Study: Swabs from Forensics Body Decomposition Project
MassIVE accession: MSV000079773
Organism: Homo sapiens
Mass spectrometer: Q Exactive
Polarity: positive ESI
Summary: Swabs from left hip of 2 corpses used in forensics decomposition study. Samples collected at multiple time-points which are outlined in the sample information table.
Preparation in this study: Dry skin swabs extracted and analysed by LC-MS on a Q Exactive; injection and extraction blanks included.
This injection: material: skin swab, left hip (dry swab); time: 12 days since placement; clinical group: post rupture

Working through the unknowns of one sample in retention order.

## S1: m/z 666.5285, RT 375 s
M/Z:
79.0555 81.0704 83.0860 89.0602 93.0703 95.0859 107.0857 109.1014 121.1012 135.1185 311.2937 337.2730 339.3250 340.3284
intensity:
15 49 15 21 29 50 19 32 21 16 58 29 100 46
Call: Fragments with one fitting formula: 109.1014 C8H13+, 107.0857 C8H11+, 95.0859 C7H11+, 93.0703 C7H9+, 89.0602 C4H9O2+, 83.0860 C6H11+, 81.0704 C6H9+. Possible markers: 89.0602 (polyethylene glycol unit). No formula scored well. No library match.

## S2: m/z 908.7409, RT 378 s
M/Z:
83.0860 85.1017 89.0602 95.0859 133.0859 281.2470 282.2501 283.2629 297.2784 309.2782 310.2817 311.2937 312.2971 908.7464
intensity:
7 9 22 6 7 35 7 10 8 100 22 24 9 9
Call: Fragments with one fitting formula: 95.0859 C7H11+, 89.0602 C4H9O2+, 85.1017 C6H13+, 83.0860 C6H11+. Possible markers: 89.0602 (polyethylene glycol unit). No formula scored well. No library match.

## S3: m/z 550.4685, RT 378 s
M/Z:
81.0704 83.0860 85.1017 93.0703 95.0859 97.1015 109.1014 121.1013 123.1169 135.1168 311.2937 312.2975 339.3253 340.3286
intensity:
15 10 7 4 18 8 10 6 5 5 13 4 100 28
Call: Fragments with one fitting formula: 109.1014 C8H13+, 97.1015 C7H13+, 95.0859 C7H11+, 85.1017 C6H13+, 83.0860 C6H11+, 81.0704 C6H9+. No formula scored well. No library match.

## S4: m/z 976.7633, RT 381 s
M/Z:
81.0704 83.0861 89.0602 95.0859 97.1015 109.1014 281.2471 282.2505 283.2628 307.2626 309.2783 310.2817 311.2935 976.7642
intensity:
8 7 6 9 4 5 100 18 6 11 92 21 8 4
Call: Fragments with one fitting formula: 95.0859 C7H11+, 89.0602 C4H9O2+, 83.0861 C6H11+, 81.0704 C6H9+. No formula scored well. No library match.

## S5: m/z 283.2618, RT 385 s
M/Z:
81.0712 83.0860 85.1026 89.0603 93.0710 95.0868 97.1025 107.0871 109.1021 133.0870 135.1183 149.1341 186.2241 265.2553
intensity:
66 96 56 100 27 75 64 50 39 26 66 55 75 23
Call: Fragments with one fitting formula: 89.0603 C4H9O2+, 83.0860 C6H11+. Possible markers: 89.0603 (polyethylene glycol unit). No formula scored well. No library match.

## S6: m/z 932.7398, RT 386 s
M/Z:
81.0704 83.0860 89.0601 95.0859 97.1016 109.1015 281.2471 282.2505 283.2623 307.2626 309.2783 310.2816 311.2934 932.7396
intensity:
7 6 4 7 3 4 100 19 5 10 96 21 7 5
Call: Fragments with one fitting formula: 95.0859 C7H11+, 83.0860 C6H11+, 81.0704 C6H9+. No formula scored well. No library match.

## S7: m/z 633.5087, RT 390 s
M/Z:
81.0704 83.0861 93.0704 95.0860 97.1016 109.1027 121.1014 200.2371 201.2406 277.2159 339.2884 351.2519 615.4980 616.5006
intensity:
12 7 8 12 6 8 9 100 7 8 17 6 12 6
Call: Composition C39H69O6+; not identified further. Some main peaks are unassigned, so the spectrum may be mixed.

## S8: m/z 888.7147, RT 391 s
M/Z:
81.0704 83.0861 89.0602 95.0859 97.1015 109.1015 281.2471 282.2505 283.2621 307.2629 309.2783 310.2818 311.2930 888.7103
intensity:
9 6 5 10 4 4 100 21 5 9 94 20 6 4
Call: Fragments with one fitting formula: 95.0859 C7H11+, 83.0861 C6H11+, 81.0704 C6H9+. No formula scored well. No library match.

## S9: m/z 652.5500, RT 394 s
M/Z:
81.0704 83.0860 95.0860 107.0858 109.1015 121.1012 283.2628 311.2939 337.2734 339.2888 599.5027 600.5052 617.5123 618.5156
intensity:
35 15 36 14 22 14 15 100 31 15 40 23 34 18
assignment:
[C6H9+] [C6H11+] [C7H11+] [C8H11+] [C8H13+] - [C18H35O2+] [C20H39O2+] [C21H37O3+] [C21H39O3+] [C39H67O4+ loss of 2 H2O + NH3] - [C39H69O5+ loss of H2O + NH3] -
Call: Ion formula probably C39H74NO6+.

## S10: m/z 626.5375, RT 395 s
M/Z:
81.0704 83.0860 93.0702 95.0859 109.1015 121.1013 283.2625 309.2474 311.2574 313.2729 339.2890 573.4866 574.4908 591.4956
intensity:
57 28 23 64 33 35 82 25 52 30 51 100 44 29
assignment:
[C6H9+] [C6H11+] [C7H9+] [C7H11+] [C8H13+] - [C18H35O2+] - [C19H35O3+] [C19H37O3+] [C21H39O3+] [C37H65O4+ loss of 2 H2O + NH3] - -
Call: Likely formula C37H68O6 ([M+NH4]+, ion C37H72NO6+). Estimated probability 0.93.

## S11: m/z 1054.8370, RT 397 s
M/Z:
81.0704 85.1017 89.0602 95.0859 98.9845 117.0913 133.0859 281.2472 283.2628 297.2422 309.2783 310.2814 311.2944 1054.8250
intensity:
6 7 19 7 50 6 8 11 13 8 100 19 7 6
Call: Fragments with one fitting formula: 117.0913 C6H13O2+, 95.0859 C7H11+, 89.0602 C4H9O2+, 85.1017 C6H13+, 81.0704 C6H9+. Possible markers: 89.0602 (polyethylene glycol unit). No formula scored well. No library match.

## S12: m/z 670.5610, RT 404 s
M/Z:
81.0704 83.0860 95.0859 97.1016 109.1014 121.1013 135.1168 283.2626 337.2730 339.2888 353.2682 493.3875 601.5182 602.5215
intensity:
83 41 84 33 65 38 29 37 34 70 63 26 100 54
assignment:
[C6H9+] [C6H11+] [C7H11+] [C7H13+] [C8H13+] - [C10H15+] [C18H35O2+] [C21H37O3+] [C21H39O3+] [C21H37O4+] - - -
Call: Composition C39H76NO7+; not identified further. Estimated probability 0.91.

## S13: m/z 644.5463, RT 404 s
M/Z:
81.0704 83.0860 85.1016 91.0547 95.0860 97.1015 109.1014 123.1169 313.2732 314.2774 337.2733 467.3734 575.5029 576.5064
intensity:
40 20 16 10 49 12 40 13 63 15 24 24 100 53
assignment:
[C6H9+] [C6H11+] [C6H13+] [C7H7+] [C7H11+] [C7H13+] [C8H13+] [C9H15+] [C19H37O3+] - [C21H37O3+] - - -
Call: Composition C37H74NO7+; not identified further. Estimated probability 0.96.

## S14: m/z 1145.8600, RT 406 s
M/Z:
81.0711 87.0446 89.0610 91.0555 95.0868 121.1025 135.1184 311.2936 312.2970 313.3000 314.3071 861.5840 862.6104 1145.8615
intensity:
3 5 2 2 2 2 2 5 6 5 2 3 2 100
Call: Fragments with one fitting formula: 87.0446 C4H7O2+. No formula scored well. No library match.

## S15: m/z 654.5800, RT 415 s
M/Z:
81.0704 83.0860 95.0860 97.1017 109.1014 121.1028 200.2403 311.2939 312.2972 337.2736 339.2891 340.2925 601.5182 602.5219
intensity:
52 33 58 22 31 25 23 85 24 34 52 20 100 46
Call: Fragments with one fitting formula: 109.1014 C8H13+, 97.1017 C7H13+, 95.0860 C7H11+, 83.0860 C6H11+, 81.0704 C6H9+. No formula scored well. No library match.

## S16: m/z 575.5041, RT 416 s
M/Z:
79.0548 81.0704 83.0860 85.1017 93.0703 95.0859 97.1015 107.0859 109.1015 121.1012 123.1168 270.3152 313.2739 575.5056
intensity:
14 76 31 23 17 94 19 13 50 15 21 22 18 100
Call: Ranked ion formulas (unconfirmed): C37H67O4+ (score 0.57, explains 82%). The first would be C37H66O4 as [M+H]+. If C37H67O4+: main product ions: 313.2739 C19H37O3+, 123.1168 C9H15+, 109.1015 C8H13+, 107.0859 C8H11+, 97.1015 C7H13+, 95.0859 C7H11+, 93.0703 C7H9+, 85.1017 C6H13+, 83.0860 C6H11+, 81.0704 C6H9+, 79.0548 C6H7+. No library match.

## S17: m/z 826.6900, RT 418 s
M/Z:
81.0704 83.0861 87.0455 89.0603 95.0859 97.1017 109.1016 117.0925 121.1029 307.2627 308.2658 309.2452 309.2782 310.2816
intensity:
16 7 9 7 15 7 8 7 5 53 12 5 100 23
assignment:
[C6H9+] [C6H11+] - - [C7H11+] [C7H13+] [C8H13+] - - [C20H35O2+] - - [C20H37O2+] -
Call: Ion formula probably C52H92NO6+.

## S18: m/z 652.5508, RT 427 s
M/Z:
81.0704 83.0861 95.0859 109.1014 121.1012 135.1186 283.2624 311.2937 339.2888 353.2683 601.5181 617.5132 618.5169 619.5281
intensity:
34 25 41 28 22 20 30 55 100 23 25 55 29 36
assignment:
[C6H9+] [C6H11+] [C7H11+] [C8H13+] - - [C18H35O2+] [C20H39O2+] [C21H39O3+] [C21H37O4+] - [C39H69O5+ loss of H2O + NH3] - -
Call: Ion formula probably C39H74NO6+.

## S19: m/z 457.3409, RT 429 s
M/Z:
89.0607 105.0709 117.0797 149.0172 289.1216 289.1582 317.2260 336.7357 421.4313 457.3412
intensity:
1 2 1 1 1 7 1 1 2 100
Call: Ion formula probably C24H51NaO4P+.

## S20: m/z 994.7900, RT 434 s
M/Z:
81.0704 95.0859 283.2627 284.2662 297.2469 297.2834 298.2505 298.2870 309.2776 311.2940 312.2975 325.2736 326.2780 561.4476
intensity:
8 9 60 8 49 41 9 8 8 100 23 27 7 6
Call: Fragments with one fitting formula: 95.0859 C7H11+, 81.0704 C6H9+. No formula scored well. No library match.

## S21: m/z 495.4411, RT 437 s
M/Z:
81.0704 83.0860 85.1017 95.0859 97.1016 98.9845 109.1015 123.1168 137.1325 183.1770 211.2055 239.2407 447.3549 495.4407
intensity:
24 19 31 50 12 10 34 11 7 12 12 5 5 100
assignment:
[C6H9+] [C6H11+] [C6H13+] [C7H11+] [C7H13+] - [C8H13+] [C9H15+] [C10H17+] - [C14H27O+] - - [C31H59O4+ (precursor)]
Call: Ion formula probably C31H59O4+. Estimated probability 0.80.

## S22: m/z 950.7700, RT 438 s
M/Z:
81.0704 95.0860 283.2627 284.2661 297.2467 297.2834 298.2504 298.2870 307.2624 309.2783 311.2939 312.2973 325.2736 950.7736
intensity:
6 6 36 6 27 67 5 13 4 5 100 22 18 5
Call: Fragments with one fitting formula: 95.0860 C7H11+, 81.0704 C6H9+. No formula scored well. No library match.

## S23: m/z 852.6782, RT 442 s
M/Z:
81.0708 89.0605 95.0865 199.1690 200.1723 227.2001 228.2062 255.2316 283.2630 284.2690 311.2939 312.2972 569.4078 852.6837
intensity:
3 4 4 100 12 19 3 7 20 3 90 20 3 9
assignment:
- - [C7H11+] [C12H23O2+] - [C14H27O2+] - [C16H31O2+] [C18H35O2+] - [C20H39O2+] - - [C46H94NO12+ (precursor)]
Call: Tentatively CCCCCCCCCCCCCCCCCC(=O)OCCOCCOCCOCCOCCOCCOCCOCCOCCOC(=O)CCCCCCCCC or a related isomer (C46H90O12, [M+NH4]+). Likely class: Glycerolipids. Estimated probability 0.53.
Ranked candidates for C46H90O12 [M+NH4]+: CCCCCCCCCCCCCCCCCC(=O)OCCOCCOCCOCCOCCOCCOCCOCCOCCOC(=O)CCCCCCCCC, p=53%; CCCCCCCCCCCCCCCC(=O)OCCOCCOCCOCCOCCOCCOCCOCCOCCOC(=O)CCCCCCCCCCC, p=17%; not listed, p=30%

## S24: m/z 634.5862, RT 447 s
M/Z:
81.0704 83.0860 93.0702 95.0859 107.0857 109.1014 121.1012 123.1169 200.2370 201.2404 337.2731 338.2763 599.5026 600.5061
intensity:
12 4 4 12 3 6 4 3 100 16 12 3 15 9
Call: Fragments with one fitting formula: 109.1014 C8H13+, 95.0859 C7H11+, 81.0704 C6H9+. No formula scored well. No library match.

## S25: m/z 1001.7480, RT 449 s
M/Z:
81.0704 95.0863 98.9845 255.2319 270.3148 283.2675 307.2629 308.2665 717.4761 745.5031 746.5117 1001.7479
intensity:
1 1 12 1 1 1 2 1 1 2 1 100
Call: Fragments with one fitting formula: 95.0863 C7H11+, 81.0704 C6H9+. No formula scored well. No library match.

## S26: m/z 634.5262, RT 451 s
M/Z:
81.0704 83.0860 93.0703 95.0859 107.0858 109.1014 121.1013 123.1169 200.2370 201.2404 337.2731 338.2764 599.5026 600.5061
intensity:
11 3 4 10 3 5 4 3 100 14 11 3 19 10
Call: Fragments with one fitting formula: 109.1014 C8H13+, 95.0859 C7H11+, 81.0704 C6H9+. No formula scored well. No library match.

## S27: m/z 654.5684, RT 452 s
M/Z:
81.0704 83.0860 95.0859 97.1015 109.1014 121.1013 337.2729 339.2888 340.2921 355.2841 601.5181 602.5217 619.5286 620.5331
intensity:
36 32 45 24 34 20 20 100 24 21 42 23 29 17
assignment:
[C6H9+] [C6H11+] [C7H11+] [C7H13+] [C8H13+] - [C21H37O3+] [C21H39O3+] - [C21H39O4+] [C39H69O4+ loss of 2 H2O + NH3] - [C39H71O5+ loss of H2O + NH3] -
Call: Ion formula probably C39H76NO6+.

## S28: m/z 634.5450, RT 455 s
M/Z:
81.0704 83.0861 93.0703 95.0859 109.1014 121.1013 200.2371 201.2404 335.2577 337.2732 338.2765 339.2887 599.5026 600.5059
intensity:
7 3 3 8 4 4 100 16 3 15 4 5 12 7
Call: Fragments with one fitting formula: 95.0859 C7H11+, 81.0704 C6H9+. No formula scored well. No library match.

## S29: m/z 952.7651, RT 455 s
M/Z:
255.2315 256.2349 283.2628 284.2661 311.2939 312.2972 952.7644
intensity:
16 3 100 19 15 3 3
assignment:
[C16H31O2+] - [C18H35O2+] - [C20H39O2+] - [C52H106NO13+ (precursor)]
Call: Likely formula C52H102O13 ([M+NH4]+, ion C52H106NO13+). Likely class: Glycerolipids. Estimated probability 0.80.
Ranked candidates for C52H102O13 [M+NH4]+: CCCCCCCCCCCCCCCC(=O)OCCOCCOCCOCCOCCOCCOCCOCCOCCOCCOC(=O)CCCCCCCCCCCCCCC, p=45%; CCCCCCCCCCCCCCCCCC(=O)OCCOCCOCCOCCOCCOCCOCCOCCOCCOCCOC(=O)CCCCCCCCCCCCC (in silico), p=6%; not listed, p=49%
